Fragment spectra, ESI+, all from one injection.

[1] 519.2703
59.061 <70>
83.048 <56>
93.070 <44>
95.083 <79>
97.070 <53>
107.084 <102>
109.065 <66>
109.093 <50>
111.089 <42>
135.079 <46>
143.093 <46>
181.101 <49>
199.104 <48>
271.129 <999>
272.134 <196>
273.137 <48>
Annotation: Tentative composition C30H40NaO6+. Estimated probability 0.57. tR 1535 s.
Peaks:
- 181.101 C14H13+
- 135.079 C9H11O+
- 109.065 C7H9O+
- 93.070 C7H9+
- 83.048 C5H7O+

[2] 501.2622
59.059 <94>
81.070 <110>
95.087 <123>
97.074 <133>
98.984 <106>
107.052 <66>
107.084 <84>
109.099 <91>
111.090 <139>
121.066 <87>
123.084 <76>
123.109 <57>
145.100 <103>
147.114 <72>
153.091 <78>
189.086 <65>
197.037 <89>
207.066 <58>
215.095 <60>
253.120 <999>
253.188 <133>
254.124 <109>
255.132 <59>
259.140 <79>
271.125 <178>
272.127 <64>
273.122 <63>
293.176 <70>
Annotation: Fragments with one fitting formula: 145.100 C11H13+, 81.070 C6H9+, 59.059 C2H7N2+. tR 1535 s.

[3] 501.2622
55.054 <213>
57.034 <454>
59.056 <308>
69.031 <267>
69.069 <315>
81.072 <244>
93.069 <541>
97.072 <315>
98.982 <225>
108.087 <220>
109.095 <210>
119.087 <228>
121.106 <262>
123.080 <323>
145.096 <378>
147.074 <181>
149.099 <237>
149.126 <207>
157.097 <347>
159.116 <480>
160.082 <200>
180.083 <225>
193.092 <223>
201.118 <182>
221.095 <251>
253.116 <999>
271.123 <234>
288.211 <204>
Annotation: Fragments with one fitting formula: 159.116 C12H15+, 145.096 C6H13N2O2+, 69.069 C5H9+, 57.034 C3H5O+, 55.054 C4H7+. tR 1536 s.

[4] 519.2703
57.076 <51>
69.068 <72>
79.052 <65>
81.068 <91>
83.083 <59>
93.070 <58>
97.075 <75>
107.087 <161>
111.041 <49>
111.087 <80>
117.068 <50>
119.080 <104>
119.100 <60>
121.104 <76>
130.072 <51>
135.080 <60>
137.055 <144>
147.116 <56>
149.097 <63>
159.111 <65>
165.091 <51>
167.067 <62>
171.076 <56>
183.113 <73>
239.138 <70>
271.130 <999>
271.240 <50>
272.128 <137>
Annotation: Tentative composition C30H40NaO6+. Estimated probability 0.54. tR 1537 s.
Peaks:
- 239.138 C15H20NaO+
- 167.067 C7H12NaO3+
- 165.091 C10H13O2+
- 147.116 C11H15+
- 135.080 C9H11O+
- 117.068 C9H9+
- 111.041 C4H8NaO2+
- 93.070 C7H9+

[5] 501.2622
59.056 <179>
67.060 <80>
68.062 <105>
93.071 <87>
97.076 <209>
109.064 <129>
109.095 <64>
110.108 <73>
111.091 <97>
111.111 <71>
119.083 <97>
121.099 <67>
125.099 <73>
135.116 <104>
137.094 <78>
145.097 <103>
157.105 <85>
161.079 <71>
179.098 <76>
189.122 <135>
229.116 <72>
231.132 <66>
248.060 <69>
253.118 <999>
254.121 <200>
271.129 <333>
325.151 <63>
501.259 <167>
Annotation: Fragments with one fitting formula: 135.116 C10H15+, 111.091 C6H11N2+, 97.076 C5H9N2+. tR 1538 s.

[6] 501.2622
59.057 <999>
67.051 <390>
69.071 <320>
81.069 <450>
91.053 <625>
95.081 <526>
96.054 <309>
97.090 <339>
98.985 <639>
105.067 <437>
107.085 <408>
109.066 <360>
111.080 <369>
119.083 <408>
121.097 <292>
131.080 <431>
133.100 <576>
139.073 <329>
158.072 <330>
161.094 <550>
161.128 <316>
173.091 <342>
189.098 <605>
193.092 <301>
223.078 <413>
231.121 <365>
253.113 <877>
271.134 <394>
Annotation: Fragments with one fitting formula: 133.100 C10H13+, 131.080 C5H11N2O2+, 107.085 C8H11+. tR 1538 s.

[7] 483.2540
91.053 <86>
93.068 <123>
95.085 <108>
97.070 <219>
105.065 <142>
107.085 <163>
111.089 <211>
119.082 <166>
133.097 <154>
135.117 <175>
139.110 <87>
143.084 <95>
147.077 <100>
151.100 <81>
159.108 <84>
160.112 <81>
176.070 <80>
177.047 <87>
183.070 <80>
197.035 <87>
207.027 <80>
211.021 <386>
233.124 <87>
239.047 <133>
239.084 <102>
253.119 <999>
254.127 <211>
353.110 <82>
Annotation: Fragments with one fitting formula: 160.112 C11H14N+, 135.117 C10H15+, 107.085 C8H11+, 105.065 C3H9N2O2+, 95.085 C7H11+. tR 1539 s.

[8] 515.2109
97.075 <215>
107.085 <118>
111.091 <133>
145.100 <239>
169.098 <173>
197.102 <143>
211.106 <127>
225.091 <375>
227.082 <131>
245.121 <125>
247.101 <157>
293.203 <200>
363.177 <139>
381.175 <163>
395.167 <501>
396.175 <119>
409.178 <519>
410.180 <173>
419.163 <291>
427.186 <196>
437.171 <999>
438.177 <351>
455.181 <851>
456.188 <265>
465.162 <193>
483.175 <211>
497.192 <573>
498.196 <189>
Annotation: Fragments with one fitting formula: 145.100 C11H13+, 111.091 C6H11N2+, 107.085 C8H11+, 97.075 C5H9N2+. tR 1540 s.

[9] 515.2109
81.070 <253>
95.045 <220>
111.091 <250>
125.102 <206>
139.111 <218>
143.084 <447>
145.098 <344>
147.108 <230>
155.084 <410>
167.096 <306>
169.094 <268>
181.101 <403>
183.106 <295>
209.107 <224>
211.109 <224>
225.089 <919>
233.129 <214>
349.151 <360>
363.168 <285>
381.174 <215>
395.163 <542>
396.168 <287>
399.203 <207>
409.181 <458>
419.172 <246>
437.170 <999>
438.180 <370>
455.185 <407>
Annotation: Fragments with one fitting formula: 111.091 C6H11N2+, 81.070 C6H9+. tR 1541 s.

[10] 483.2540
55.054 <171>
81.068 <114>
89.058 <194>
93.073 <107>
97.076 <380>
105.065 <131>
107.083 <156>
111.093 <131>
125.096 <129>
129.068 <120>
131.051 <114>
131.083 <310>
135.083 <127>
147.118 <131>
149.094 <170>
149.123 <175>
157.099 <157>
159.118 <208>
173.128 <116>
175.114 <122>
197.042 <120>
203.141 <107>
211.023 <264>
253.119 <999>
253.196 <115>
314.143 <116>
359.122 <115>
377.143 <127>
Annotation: Fragments with one fitting formula: 125.096 C8H13O+, 105.065 C3H9N2O2+, 97.076 C5H9N2+, 89.058 C4H9O2+, 55.054 C4H7+. Commonly read as 89.058 (polyethylene glycol unit), though other structures fit. tR 1542 s.

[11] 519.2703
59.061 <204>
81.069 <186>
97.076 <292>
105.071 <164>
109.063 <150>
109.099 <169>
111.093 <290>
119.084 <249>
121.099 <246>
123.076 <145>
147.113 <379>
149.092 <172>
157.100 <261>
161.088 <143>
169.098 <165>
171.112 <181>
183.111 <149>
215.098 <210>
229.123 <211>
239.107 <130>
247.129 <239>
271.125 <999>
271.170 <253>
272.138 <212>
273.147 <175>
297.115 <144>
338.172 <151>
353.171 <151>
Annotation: Fragments with one fitting formula: 157.100 C12H13+, 97.076 C5H9N2+. tR 1543 s.

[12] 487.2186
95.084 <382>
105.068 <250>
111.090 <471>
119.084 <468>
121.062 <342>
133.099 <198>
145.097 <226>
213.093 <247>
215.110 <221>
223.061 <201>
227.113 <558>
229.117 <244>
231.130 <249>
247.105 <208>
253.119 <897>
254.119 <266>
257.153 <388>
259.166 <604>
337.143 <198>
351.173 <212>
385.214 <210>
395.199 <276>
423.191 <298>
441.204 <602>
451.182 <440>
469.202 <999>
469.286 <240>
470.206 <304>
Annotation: No confident match or formula. tR 1545 s.

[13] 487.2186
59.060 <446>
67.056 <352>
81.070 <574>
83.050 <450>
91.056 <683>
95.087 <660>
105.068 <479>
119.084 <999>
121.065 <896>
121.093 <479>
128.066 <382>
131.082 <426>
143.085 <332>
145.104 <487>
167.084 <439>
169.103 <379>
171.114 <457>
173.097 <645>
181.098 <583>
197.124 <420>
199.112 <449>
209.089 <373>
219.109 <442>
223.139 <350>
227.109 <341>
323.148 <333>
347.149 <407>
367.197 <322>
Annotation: Fragments with one fitting formula: 143.085 C11H11+, 121.065 C8H9O+, 81.070 C6H9+, 59.060 C2H7N2+. tR 1546 s.

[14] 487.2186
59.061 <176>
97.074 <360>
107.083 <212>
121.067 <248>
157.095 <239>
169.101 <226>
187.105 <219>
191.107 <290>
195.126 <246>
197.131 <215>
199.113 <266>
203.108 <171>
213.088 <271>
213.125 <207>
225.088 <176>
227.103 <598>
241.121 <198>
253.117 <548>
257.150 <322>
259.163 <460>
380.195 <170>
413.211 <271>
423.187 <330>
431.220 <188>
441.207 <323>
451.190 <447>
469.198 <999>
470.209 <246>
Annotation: Fragments with one fitting formula: 169.101 C13H13+, 59.061 C2H7N2+. tR 1547 s.

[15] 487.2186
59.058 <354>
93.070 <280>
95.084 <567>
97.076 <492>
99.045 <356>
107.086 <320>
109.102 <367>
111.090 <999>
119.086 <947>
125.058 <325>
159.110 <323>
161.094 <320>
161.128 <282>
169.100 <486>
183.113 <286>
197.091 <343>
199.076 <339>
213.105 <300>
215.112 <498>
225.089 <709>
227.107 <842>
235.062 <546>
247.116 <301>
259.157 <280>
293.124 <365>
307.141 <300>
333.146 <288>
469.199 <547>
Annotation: Fragments with one fitting formula: 119.086 C9H11+, 109.102 C8H13+, 99.045 C5H7O2+, 97.076 C5H9N2+, 93.070 C7H9+. tR 1547 s.

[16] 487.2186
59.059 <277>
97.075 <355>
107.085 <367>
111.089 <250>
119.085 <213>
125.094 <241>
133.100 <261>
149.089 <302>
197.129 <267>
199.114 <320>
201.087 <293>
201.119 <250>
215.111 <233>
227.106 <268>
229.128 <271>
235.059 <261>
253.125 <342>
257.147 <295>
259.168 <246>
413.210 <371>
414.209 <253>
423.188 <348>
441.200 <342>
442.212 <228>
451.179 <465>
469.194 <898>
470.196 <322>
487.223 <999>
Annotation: Fragments with one fitting formula: 119.085 C9H11+, 107.085 C8H11+, 59.059 C2H7N2+. tR 1548 s.

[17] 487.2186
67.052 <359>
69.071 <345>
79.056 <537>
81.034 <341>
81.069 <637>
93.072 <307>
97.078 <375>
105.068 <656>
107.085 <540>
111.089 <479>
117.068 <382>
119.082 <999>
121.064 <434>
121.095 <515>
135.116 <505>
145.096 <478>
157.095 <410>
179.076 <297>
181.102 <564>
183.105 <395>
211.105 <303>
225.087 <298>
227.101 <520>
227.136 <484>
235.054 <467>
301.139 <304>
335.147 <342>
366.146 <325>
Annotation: Fragments with one fitting formula: 145.096 C6H13N2O2+, 135.116 C10H15+, 107.085 C8H11+, 81.069 C6H9+, 69.071 C5H9+. tR 1549 s.

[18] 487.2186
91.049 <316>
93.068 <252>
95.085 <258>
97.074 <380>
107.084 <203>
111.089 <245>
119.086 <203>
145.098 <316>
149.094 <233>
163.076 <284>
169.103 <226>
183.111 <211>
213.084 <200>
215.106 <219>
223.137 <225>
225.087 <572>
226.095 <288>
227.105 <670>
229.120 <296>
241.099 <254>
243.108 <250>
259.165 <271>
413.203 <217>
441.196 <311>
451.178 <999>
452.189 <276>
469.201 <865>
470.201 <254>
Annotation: Fragments with one fitting formula: 119.086 C9H11+, 95.085 C7H11+. tR 1551 s.

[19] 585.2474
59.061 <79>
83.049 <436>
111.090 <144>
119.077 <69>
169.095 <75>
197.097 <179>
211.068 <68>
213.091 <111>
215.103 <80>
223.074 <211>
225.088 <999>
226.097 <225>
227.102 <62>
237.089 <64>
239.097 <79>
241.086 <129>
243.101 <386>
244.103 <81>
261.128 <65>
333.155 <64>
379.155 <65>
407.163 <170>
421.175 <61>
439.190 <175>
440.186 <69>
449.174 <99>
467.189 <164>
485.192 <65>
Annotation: Losses from the precursor: C6H10O4 to 439.190. Fragments with one fitting formula: 83.049 C5H7O+, 59.061 C2H7N2+. tR 1552 s.

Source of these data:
Species: Sarcandra hainanensis
Instrument: 6520B Q-TOF LC/MS
This injection: material: plant extract
Data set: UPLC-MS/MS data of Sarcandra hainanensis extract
